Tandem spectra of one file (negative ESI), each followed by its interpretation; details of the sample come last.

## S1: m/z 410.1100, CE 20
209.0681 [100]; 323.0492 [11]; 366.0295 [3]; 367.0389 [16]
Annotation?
Tentative formulas, best first: C11H25NO13P-, score 0.10.

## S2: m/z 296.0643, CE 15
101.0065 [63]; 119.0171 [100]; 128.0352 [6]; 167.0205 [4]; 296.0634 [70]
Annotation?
By mass alone: 128.0352 C5H6NO3-. Tentative formulas, best first: C10H18NO5S2-, score 0.13.

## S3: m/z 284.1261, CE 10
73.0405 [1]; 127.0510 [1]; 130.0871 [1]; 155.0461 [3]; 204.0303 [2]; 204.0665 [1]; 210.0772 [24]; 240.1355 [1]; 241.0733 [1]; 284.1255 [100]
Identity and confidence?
Tentative formulas, best first: C12H18N3O5-, score 0.70. Top candidate: [M-H]- of C12H19N3O5. Assuming C12H18N3O5-: main product ions: 210.0772 C10H12NO4-, 204.0665 C11H10NO3-, 155.0461 C6H7N2O3-.

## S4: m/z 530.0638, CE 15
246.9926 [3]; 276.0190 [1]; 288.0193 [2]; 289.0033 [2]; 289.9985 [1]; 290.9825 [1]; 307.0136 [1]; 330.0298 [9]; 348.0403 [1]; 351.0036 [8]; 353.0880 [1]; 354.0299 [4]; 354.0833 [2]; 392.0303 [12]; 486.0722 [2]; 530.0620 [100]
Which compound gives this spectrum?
Losses from the precursor: CO2 to 486.0722, C6H8O6 to 354.0299. Tentative formulas, best first: C16H20NO19-, score 0.35.

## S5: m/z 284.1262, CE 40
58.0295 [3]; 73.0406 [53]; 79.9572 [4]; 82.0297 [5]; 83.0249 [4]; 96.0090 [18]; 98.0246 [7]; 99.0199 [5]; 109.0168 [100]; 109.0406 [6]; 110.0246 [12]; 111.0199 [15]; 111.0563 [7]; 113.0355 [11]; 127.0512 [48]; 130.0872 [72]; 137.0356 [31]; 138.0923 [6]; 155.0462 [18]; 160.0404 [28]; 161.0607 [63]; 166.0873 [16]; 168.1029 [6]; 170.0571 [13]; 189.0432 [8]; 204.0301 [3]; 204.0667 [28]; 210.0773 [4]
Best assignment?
By mass alone: 111.0563 C5H7N2O-, 110.0246 C5H4NO2-, 109.0406 C5H5N2O-, 98.0246 C4H4NO2-, 96.0090 C4H2NO2-, 73.0406 C2H5N2O-. Tentative formulas, best first: C12H18N3O5-, score 0.41.

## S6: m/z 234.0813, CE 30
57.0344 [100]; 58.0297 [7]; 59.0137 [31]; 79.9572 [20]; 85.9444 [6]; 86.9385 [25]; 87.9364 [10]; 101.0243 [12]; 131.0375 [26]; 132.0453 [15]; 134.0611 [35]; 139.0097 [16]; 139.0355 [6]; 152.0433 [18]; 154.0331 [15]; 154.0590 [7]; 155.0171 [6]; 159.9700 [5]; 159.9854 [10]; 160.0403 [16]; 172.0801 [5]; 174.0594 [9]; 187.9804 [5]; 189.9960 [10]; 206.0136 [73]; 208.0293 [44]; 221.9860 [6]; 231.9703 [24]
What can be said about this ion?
Best ion formula, uncertain: C9H16NO4S-. Confidence 0.52.
Assigned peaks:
  m/z 57.0344 C3H5O-
  m/z 58.0297 C2H4NO-
  m/z 59.0137 C2H3O2-
  m/z 101.0243 C4H5O3-
  m/z 131.0375 C8H5NO-•
  m/z 132.0453 C8H6NO-
  m/z 134.0611 C8H8NO-
  m/z 139.0097 C6H5NOS-•
  m/z 154.0331 C7H8NOS- (C2H8O3 lost)
  m/z 155.0171 C7H7O2S- (C2H9NO2 lost)
  m/z 172.0801 C8H14NOS- (CH2O3 lost)
  m/z 174.0594 C7H12NO2S- (C2H4O2 lost)

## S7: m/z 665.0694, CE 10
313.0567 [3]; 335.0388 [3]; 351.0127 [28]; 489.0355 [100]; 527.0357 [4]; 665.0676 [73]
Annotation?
Losses from the precursor: C6H8O6 to 489.0355. Tentative formulas, best first: C20H25O25-, score 0.25; C31H22O15P-, score 0.09.

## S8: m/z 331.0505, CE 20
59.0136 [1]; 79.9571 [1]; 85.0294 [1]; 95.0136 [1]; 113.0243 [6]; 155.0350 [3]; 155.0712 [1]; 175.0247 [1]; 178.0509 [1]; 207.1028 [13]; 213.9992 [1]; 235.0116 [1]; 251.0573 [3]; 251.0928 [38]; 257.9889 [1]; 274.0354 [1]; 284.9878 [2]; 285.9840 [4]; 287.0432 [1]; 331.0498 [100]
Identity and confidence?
Best ion formula, uncertain: C13H15O8S-. Confidence 0.51.
Assigned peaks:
  m/z 113.0243 C5H5O3-
  m/z 155.0350 C7H7O4-
  m/z 207.1028 C12H15O3-
  m/z 251.0573 C12H11O6- (CH4O2S lost)
  m/z 251.0928 C13H15O5- (SO3 lost)
  m/z 331.0498 precursor

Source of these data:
Source given for the study: Homo sapiens
Study: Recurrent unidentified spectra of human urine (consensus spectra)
